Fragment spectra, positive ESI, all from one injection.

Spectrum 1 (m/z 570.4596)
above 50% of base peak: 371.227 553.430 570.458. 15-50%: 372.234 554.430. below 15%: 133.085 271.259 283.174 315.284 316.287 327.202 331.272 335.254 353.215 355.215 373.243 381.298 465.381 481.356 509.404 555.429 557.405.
Tentative composition C29H64NO9+. Observed at 28.2 min.
Peak formulas, by exact mass: 570.458: C29H64NO9+ precursor; 554.430: C28H60NO9+ (CH4 lost); 553.430: C29H61O9+ (NH3 lost); 371.227: C16H35O9+; 327.202: C14H31O8+; 133.085: C6H13O3+

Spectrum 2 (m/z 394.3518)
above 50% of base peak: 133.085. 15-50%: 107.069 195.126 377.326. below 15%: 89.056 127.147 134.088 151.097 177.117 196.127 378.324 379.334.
Tentative composition C21H48NO5+. The call may need more than this one scan. Observed at 28.2 min.
Peak formulas, by exact mass: 378.324: C20H44NO5+ (CH4 lost); 377.326: C21H45O5+ (NH3 lost); 151.097: C6H15O4+; 107.069: C4H11O3+

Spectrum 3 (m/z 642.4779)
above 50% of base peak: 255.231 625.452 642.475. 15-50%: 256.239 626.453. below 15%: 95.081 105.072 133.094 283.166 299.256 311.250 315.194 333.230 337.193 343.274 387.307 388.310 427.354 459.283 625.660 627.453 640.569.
[M+NH4]+ of C32H64O11; a weak lead is CCCCCCCCCCCCCC(=O)OCCOCCOCCOCCOCCOCCOCCOCCOCCO or something close to it. This scan alone may not settle the call. Observed at 28.3 min.
Ranked candidates for C32H64O11 [M+NH4]+: CCCCCCCCCCCCCC(=O)OCCOCCOCCOCCOCCOCCOCCOCCOCCO: 0.52; none of these: 0.48
Peak formulas, by exact mass: 642.475: C32H68NO11+ precursor; 625.452: C32H65O11+ (NH3 lost); 255.231: C16H31O2+

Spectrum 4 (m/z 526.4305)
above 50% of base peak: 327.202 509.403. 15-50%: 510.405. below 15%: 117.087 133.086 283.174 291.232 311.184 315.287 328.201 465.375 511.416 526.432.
C27H60NO8+; most likely C27H56O8 as [M+NH4]+. No structure assigned. Observed at 28.3 min.
Ranked candidates for C27H56O8 [M+NH4]+: CCCCCCCCCCCCCOCCOCCOCCOCCOCCOCCOCCO: 0.12; CC(C)CCCCCCCCCCOCCOCCOCCOCCOCCOCCOCCO: 0.08; none of these: 0.80
Peak formulas, by exact mass: 526.432: C27H60NO8+ precursor; 509.403: C27H57O8+ (NH3 lost); 327.202: C14H31O8+; 283.174: C12H27O7+

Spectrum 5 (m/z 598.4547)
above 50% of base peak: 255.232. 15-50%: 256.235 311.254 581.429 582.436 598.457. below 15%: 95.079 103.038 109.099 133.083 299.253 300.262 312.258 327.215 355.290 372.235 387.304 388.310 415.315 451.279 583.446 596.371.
[M+NH4]+ of C30H60O10; a weak lead is CCCCCCCCCCCCCC(=O)OCCOCCOCCOCCOCCOCCOCCOCCO or something close to it. This scan alone may not settle the call. Observed at 28.4 min.
Ranked candidates for C30H60O10 [M+NH4]+: CCCCCCCCCCCCCC(=O)OCCOCCOCCOCCOCCOCCOCCOCCO: 0.34; none of these: 0.66
Peak formulas, by exact mass: 581.429: C30H61O10+ (NH3 lost); 311.254: C19H35O3+; 255.232: C16H31O2+

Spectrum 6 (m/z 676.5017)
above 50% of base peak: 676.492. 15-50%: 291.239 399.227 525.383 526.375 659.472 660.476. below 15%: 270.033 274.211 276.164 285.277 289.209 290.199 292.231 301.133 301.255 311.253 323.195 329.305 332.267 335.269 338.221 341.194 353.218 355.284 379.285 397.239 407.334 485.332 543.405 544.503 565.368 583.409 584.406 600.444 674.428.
Tentative composition C36H70NO10+. This scan alone may not settle the call. Observed at 28.5 min.
Peak formulas, by exact mass: 676.492: C36H70NO10+ precursor; 659.472: C36H67O10+ (NH3 lost); 600.444: C33H62NO8+ (C3H8O2 lost); 543.405: C34H55O5+; 485.332: C23H49O10+; 407.334: C22H47O6+; 397.239: C18H37O9+; 355.284: C21H39O4+; 341.194: C18H29O6+; 335.269: C25H35+; 329.305: C20H41O3+; 311.253: C19H35O3+; 285.277: C18H37O2+

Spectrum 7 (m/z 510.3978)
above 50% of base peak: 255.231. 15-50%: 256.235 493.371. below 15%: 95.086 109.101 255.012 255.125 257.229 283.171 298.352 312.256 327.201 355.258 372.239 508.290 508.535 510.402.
[M+NH4]+ of C26H52O8; a weak lead is CCCCCCCCCCCCCC(=O)OCCOCCOCCOCCOCCOCCO or something close to it. Observed at 28.6 min.
Ranked candidates for C26H52O8 [M+NH4]+: CCCCCCCCCCCCCC(=O)OCCOCCOCCOCCOCCOCCO: 0.54; none of these: 0.46
Peak formulas, by exact mass: 510.402: C26H56NO8+ precursor; 493.371: C26H53O8+ (NH3 lost); 283.171: C12H27O7+; 255.231: C16H31O2+

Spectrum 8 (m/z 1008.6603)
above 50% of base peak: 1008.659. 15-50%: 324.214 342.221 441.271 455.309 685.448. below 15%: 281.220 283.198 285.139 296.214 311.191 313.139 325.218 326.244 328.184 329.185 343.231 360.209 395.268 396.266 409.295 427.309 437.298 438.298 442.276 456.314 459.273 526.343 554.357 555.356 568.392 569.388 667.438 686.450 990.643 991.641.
C51H90N7O13+; most likely C51H89N7O13 as [M+H]+. No structure assigned. Observed at 28.8 min.
Ranked candidates for C51H89N7O13 [M+H]+: Surfactin A, CC(C)CCCCCCCC1CC(=O)NC(CCC(=O)O)C(=O)NC(CC(C)C)C(=O)NC(CC(C)C)C(=O)NC(C(C)C)C(=O)NC(CC(=O)O)C(=O)NC(CC(C)C)C(=O)NC(CC(C)C)C(=O)O1: 0.09; CCC(C)C1NC(=O)C(CC(C)C)NC(=O)C(CC(=O)O)NC(=O)C(C(C)C)NC(=O)C(CC(C)C)NC(=O)C(CC(C)C)NC(=O)C(CCC(=O)O)NC(=O)CC(CCCCCCCC(C)C)OC1=O: 0.03; none of these: 0.88
Peak formulas, by exact mass: 1008.659: C51H90N7O13+ precursor; 990.643: C51H88N7O12+ (H2O lost); 311.191: C11H27N4O6+

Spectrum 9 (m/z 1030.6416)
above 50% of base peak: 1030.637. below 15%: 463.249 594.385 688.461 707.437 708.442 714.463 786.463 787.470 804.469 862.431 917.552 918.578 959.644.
[M+Na]+ of C51H89N7O13; a weak lead is CCC(C)CCCCCCC1CC(=O)NC(CCC(=O)O)C(=O)NC(CC(C)C)C(=O)NC(CC(C)C)C(=O)NC(C(C)C)C(=O)NC(CC(=O)O)C(=O)NC(CC(C)C)C(=O)NC(CC(C)C)C(=O)O1 or something close to it. Observed at 28.8 min.
Ranked candidates for C51H89N7O13 [M+Na]+: Surfactin A, CC(C)CCCCCCCC1CC(=O)NC(CCC(=O)O)C(=O)NC(CC(C)C)C(=O)NC(CC(C)C)C(=O)NC(C(C)C)C(=O)NC(CC(=O)O)C(=O)NC(CC(C)C)C(=O)NC(CC(C)C)C(=O)O1: 0.30; CCC(C)CCCCCCC1CC(=O)NC(CCC(=O)O)C(=O)NC(CC(C)C)C(=O)NC(CC(C)C)C(=O)NC(C(C)C)C(=O)NC(CC(=O)O)C(=O)NC(CC(C)C)C(=O)NC(CC(C)C)C(=O)O1: 0.08; none of these: 0.62

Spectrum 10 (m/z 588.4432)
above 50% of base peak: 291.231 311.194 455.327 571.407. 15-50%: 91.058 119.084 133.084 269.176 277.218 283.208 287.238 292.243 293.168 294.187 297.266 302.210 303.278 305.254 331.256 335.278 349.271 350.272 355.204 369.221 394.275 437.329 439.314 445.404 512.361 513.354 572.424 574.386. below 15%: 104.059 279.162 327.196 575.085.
Tentative composition C32H62NO8+. This scan alone may not settle the call. Observed at 28.9 min.
Peak formulas, by exact mass: 445.404: C30H53O2+; 394.275: C19H40NO7+; 335.278: C18H39O5+; 327.196: C14H31O8+; 302.210: C19H28NO2+; 292.243: C15H34NO4+; 291.231: C19H31O2+; 287.238: C20H31O+; 277.218: C18H29O2+; 119.084: C9H11+

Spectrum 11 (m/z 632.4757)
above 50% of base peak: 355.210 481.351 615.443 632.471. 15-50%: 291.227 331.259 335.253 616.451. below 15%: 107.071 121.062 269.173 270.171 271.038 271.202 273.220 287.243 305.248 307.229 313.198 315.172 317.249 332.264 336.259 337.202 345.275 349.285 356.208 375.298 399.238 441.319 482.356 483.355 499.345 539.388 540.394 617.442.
Tentative composition C34H66NO9+. Observed at 28.9 min.
Peak formulas, by exact mass: 632.471: C34H66NO9+ precursor; 615.443: C34H63O9+ (NH3 lost); 539.388: C31H55O7+ (C3H11NO2 lost); 441.319: C25H45O6+; 345.275: C23H37O2+; 335.253: C21H35O3+; 331.259: C22H35O2+; 317.249: C21H33O2+; 315.172: C23H23O+; 313.198: C17H29O5+; 305.248: C20H33O2+; 291.227: C19H31O2+; 273.220: C19H29O+; 271.202: C19H27O+; 270.171: C14H24NO4+; 269.173: C15H25O4+; 107.071: C4H11O3+

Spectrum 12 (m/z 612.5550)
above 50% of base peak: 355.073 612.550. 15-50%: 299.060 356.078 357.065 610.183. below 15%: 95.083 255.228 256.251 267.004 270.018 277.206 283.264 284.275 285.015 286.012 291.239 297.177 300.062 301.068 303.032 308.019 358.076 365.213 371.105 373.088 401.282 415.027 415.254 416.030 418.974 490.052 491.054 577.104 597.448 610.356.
Tentative composition C37H74NO5+. Some main peaks are unassigned, so the spectrum may be mixed. Observed at 29.0 min.

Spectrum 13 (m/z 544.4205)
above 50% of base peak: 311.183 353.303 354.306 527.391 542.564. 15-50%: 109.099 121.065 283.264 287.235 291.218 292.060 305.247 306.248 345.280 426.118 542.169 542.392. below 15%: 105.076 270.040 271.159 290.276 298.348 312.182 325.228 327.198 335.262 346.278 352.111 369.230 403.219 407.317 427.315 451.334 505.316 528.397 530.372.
Tentative composition C30H58NO7+. This scan alone may not settle the call. Observed at 29.1 min.

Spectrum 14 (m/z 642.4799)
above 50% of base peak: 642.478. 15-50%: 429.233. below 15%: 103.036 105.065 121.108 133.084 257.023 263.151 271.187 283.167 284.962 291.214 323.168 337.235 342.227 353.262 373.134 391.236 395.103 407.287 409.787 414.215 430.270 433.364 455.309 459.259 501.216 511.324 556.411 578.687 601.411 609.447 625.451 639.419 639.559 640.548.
Precursor loses NH3 to 625.451. Ranked ion formulas (unconfirmed): C38H64N3O5+ 0.09. Observed at 29.2 min.

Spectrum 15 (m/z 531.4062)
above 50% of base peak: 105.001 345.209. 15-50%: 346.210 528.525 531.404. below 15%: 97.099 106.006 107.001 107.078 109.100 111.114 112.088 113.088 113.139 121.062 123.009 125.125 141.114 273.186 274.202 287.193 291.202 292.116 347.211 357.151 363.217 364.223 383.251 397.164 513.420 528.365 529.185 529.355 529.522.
[M+H]+ of C30H58O5S; a weak lead is CCCCCCCCCCCCOC(=O)CCSCCC(=O)OCCCCCCC(O)CCCCC or something close to it. Observed at 29.5 min.
Ranked candidates for C30H58O5S [M+H]+: Didodecyl 3,3'-sulphinylbispropionate, CCCCCCCCCCCCOC(=O)CC[S+]([O-])CCC(=O)OCCCCCCCCCCCC: 0.14; CCCCCCCCCCCCOC(=O)CCSCCC(=O)OCCCCCCC(O)CCCCC: 0.12; none of these: 0.74
Peak formulas, by exact mass: 531.404: C30H59O5S+ precursor; 363.217: C18H35O5S+; 345.209: C18H33O4S+; 105.001: C3H5O2S+; 97.099: C7H13+

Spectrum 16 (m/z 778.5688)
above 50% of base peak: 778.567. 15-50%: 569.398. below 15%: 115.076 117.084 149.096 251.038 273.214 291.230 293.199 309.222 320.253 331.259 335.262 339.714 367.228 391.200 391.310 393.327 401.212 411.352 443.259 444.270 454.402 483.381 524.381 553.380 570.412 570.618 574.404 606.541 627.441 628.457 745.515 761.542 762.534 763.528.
Precursor loses NH3 to 761.542. Small ions: 115.076 C6H11O2+. Observed at 29.5 min.

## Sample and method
Sample origin: Bacteria (unidentified marine isolate)
Mass spectrometer: micrOTOF-Q II
Study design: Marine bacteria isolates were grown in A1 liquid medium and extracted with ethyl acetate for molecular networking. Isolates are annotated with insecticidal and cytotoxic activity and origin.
Method: C18 reverse phase, ESI positive, micrOTOF-Q II
Material: bacterial culture extract
Insecticidal activity class: C
Extract: ethyl acetate
Medium: A1 liquid medium
Project: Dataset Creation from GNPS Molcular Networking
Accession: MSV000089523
